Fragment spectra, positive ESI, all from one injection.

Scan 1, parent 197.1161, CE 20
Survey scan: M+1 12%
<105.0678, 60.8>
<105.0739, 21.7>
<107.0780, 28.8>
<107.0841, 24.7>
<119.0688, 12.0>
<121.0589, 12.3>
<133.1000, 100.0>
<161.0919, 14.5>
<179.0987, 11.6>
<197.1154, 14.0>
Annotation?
The ion is C11H17O3+. A better scan would help confirm this. It comes off at 0.3 min.

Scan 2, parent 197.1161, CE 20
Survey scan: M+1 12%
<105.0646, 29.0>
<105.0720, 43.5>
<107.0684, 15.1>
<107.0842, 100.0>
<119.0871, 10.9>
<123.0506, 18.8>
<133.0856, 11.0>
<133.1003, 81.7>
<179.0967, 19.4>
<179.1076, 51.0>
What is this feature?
The ion is C11H17O3+. It comes off at 0.3 min.

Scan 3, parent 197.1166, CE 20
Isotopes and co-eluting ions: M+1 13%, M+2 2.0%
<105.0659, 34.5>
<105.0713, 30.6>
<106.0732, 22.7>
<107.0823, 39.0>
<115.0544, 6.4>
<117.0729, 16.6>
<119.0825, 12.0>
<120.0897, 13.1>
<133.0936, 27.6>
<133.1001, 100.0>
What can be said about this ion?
The ion is C11H17O3+. Much of the strong signal is not assigned to this ion. It comes off at 0.3 min.

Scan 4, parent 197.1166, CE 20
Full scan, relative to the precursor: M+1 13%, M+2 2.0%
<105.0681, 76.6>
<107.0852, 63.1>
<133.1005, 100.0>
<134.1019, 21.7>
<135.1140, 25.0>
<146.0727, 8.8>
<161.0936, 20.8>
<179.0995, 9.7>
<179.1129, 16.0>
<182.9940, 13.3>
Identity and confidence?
Tentatively Loliolide, CC1(C)CC(O)CC2(C)OC(=O)C=C12 (C11H16O3, [M+H]+). It comes off at 0.4 min.

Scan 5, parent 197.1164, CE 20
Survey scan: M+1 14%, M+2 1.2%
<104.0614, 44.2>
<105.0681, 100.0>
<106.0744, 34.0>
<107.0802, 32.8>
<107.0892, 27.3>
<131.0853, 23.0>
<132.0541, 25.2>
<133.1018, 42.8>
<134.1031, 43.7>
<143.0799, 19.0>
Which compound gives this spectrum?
The ion is C11H17O3+. Much of the strong signal is not assigned to this ion. It comes off at 0.4 min.

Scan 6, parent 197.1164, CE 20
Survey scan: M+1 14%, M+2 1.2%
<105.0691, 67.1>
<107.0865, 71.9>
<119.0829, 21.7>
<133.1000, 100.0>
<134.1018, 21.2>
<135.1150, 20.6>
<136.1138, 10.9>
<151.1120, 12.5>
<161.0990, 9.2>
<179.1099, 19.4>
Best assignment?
The ion is C11H17O3+. A better scan would help confirm this. It comes off at 0.4 min.

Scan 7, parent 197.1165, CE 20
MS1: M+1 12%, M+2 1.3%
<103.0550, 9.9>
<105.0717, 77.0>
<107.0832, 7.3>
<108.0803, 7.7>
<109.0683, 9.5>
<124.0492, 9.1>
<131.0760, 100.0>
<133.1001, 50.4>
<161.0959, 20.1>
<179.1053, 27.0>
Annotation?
The ion is C11H17O3+. A better scan would help confirm this. Much of the strong signal is not assigned to this ion. It comes off at 0.4 min.

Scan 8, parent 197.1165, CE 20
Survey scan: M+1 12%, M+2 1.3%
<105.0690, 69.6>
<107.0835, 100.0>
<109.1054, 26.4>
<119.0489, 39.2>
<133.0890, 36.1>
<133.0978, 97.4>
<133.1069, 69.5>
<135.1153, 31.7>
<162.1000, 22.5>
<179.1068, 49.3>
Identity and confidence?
The ion is C11H17O3+. Much of the strong signal is not assigned to this ion. It comes off at 0.4 min.

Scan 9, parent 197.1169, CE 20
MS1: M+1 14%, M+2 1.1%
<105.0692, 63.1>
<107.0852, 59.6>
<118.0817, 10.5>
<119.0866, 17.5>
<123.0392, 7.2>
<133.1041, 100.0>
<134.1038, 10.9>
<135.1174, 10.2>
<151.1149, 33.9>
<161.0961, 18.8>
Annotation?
C11H17O3+; most likely C11H16O3 as [M+H]+. No structure assigned. It comes off at 0.4 min.
Chance of each structure for C11H16O3 [M+H]+: Loliolide, CC1(C)CC(O)CC2(C)OC(=O)C=C12: 23% | CC1=CC(C)(C)C2C(O)OCC2C1=O: 5% | none of these: 72%
Peak assignments: 105.0692 C8H9+ (loss of C3H8O3) | 107.0852 C8H11+ (loss of C3H6O3) | 119.0866 C9H11+ (loss of C2H6O3) | 135.1174 C10H15+ (loss of CH2O3) | 161.0961 C11H13O+ (loss of 2 H2O)

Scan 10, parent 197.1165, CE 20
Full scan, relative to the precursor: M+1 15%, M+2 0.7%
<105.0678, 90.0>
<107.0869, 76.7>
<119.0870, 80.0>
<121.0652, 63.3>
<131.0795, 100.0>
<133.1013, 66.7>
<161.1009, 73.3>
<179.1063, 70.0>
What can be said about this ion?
The ion is C11H17O3+. It comes off at 0.4 min.

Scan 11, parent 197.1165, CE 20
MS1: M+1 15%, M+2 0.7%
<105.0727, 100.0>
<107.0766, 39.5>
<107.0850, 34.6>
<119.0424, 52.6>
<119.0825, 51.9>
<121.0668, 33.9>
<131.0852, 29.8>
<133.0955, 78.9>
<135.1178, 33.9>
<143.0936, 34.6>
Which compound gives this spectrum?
Best ion formula, uncertain: C11H17O3+. Much of the strong signal is not assigned to this ion. It comes off at 0.4 min.

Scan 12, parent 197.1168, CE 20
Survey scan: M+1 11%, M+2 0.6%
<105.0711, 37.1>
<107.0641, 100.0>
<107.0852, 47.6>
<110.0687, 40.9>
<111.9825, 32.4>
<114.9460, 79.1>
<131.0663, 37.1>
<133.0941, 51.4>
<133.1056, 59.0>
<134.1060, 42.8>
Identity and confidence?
Best ion formula, uncertain: C11H17O3+. Much of the strong signal is not assigned to this ion. It comes off at 0.4 min.

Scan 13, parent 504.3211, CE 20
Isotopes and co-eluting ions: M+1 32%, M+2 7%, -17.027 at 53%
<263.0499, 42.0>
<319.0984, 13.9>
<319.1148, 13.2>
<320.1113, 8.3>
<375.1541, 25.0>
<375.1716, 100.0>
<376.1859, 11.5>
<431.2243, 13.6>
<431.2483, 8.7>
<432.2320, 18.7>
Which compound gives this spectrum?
Best ion formula, uncertain: C29H47NO4P+. It comes off at 1.8 min.

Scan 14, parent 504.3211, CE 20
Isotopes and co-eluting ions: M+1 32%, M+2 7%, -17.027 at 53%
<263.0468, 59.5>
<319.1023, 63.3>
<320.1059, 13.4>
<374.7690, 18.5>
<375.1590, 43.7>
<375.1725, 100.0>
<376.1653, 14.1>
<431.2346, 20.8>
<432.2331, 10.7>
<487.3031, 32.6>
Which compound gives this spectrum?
Best ion formula, uncertain: C29H47NO4P+. It comes off at 1.8 min.

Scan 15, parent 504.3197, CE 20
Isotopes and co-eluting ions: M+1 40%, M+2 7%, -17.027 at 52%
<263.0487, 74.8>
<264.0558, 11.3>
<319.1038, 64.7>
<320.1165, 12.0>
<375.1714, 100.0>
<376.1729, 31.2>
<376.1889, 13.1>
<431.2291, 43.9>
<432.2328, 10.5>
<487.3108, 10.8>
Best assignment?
Best ion formula, uncertain: C29H47NO4P+. A better scan would help confirm this. It comes off at 1.8 min.

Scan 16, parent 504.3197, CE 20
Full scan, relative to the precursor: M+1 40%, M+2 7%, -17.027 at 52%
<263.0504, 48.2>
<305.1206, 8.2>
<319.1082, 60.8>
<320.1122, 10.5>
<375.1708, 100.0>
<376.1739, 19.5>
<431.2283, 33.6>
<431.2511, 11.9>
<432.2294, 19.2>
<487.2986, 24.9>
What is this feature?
Tentatively CC(C)(C)c1cc2c(c(C(C)(C)C)c1)OP(=O)(O)Oc1c(cc(C(C)(C)C)cc1C(C)(C)C)C2 (C29H43O4P, [M+NH4]+). It comes off at 1.8 min.
Chance of each structure for C29H43O4P [M+NH4]+: CC(C)(C)c1cc2c(c(C(C)(C)C)c1)OP(=O)(O)Oc1c(cc(C(C)(C)C)cc1C(C)(C)C)C2: 60% | none of these: 40%
Peak assignments: 319.1082 C17H20O4P+ (loss of C12H27N) | 375.1708 C21H28O4P+ (loss of C8H19N) | 432.2294 C24H35NO4P+ (loss of C5H12) | 487.2986 C29H44O4P+ (loss of NH3)

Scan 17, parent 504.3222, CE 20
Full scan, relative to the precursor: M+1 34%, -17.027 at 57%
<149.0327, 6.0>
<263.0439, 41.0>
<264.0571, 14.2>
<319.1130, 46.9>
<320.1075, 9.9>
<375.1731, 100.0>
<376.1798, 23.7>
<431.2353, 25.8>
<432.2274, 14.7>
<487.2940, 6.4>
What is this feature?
Tentatively CC(C)(C)c1cc2c(c(C(C)(C)C)c1)OP(=O)(O)Oc1c(cc(C(C)(C)C)cc1C(C)(C)C)C2 (C29H43O4P, [M+NH4]+). It comes off at 1.8 min.
Chance of each structure for C29H43O4P [M+NH4]+: CC(C)(C)c1cc2c(c(C(C)(C)C)c1)OP(=O)(O)Oc1c(cc(C(C)(C)C)cc1C(C)(C)C)C2: 59% | none of these: 41%
Peak assignments: 375.1731 C21H28O4P+ (loss of C8H19N) | 376.1798 C21H29O4P+• | 431.2353 C25H36O4P+ (loss of C4H11N) | 432.2274 C24H35NO4P+ (loss of C5H12) | 487.2940 C29H44O4P+ (loss of NH3)

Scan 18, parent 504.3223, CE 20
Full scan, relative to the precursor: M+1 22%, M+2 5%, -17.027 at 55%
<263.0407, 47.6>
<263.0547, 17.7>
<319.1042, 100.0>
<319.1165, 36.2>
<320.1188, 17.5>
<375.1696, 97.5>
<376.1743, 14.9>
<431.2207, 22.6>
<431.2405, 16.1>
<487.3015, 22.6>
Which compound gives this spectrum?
Best ion formula, uncertain: C29H47NO4P+. A better scan would help confirm this. Much of the strong signal is not assigned to this ion. It comes off at 1.8 min.

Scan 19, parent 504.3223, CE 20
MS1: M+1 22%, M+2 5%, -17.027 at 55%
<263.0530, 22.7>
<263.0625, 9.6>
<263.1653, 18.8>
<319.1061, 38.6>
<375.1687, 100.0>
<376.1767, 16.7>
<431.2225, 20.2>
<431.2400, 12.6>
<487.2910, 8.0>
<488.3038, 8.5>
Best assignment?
Best ion formula, uncertain: C29H47NO4P+. A better scan would help confirm this. It comes off at 1.8 min.

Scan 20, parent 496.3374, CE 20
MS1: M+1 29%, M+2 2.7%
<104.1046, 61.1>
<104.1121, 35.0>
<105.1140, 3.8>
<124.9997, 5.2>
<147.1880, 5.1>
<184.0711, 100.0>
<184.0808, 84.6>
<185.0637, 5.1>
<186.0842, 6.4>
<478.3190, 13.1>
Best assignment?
The ion is C24H51NO7P+. A better scan would help confirm this. It comes off at 1.9 min.

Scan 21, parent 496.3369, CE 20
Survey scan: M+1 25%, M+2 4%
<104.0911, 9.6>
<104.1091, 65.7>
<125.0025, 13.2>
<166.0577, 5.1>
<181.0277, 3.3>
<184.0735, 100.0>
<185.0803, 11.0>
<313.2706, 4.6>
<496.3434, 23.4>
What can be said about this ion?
The ion is C24H51NO7P+. A better scan would help confirm this. It comes off at 1.9 min.
Peak assignments: 184.0735 C5H15NO4P+ | 185.0803 C9H13O4+ | 496.3434 precursor

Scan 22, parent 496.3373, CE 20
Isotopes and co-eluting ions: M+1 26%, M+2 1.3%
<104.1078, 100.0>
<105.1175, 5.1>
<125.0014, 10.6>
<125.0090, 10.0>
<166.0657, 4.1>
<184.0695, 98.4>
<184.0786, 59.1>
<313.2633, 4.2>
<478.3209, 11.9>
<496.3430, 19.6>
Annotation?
The ion is C24H51NO7P+. A better scan would help confirm this. It comes off at 1.9 min.

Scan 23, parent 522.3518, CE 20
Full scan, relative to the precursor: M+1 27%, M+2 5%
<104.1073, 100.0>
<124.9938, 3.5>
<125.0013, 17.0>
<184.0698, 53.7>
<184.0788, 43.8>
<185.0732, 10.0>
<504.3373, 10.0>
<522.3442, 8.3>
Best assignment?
The ion is C26H53NO7P+. A better scan would help confirm this. It comes off at 2.0 min.

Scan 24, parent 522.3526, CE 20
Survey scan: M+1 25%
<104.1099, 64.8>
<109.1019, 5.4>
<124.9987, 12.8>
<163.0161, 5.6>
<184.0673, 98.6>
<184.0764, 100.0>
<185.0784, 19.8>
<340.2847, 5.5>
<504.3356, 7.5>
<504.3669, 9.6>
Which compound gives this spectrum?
The ion is C26H53NO7P+. A better scan would help confirm this. It comes off at 2.0 min.

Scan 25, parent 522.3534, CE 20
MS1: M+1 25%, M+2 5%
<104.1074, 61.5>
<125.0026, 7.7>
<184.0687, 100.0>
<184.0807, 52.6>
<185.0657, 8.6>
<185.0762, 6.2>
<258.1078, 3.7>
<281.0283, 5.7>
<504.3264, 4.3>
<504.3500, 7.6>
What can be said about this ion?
The ion is C26H53NO7P+. It comes off at 2.0 min.

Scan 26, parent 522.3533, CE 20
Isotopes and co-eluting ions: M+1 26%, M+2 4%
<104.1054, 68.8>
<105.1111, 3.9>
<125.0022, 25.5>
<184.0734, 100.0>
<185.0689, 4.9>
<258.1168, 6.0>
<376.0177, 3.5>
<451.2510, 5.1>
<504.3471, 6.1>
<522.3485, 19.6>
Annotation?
The ion is C26H53NO7P+. A better scan would help confirm this. It comes off at 2.0 min.
Peak assignments: 184.0734 C5H15NO4P+ | 504.3471 C26H51NO6P+ (loss of H2O)

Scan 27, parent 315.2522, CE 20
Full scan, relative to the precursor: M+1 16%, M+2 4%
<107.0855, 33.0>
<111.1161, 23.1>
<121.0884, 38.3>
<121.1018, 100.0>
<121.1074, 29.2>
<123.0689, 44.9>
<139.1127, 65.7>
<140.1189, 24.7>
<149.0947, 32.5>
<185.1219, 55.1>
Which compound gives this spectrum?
Tentatively Dibutyl sebacate, CCCCOC(=O)CCCCCCCCC(=O)OCCCC (C18H34O4, [M+H]+). It comes off at 2.2 min.

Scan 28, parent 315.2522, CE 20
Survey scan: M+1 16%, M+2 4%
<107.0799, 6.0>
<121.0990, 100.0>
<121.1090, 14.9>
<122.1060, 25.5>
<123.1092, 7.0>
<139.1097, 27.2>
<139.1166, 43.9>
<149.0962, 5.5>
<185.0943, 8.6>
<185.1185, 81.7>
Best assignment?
The ion is C18H35O4+. A better scan would help confirm this. Much of the strong signal is not assigned to this ion. It comes off at 2.3 min.

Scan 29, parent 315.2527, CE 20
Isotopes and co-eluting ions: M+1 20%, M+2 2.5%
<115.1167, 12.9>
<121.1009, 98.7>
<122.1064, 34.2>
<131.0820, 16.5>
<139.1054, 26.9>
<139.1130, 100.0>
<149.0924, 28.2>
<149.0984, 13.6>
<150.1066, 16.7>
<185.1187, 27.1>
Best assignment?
The ion is C18H35O4+. A better scan would help confirm this. It comes off at 2.3 min.

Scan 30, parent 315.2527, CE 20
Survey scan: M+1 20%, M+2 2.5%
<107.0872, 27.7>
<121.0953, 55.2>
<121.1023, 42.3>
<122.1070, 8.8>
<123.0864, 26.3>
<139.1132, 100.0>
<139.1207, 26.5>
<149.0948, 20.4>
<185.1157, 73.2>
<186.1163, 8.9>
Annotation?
The ion is C18H35O4+. A better scan would help confirm this. It comes off at 2.3 min.

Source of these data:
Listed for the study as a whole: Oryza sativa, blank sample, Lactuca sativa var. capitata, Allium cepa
Instrument: Waters Xevo G2 Q-Tof
Sample metadata: tissue: fruit storage parenchyma(fruit flesh); organism: Cucurbita maxima
Study: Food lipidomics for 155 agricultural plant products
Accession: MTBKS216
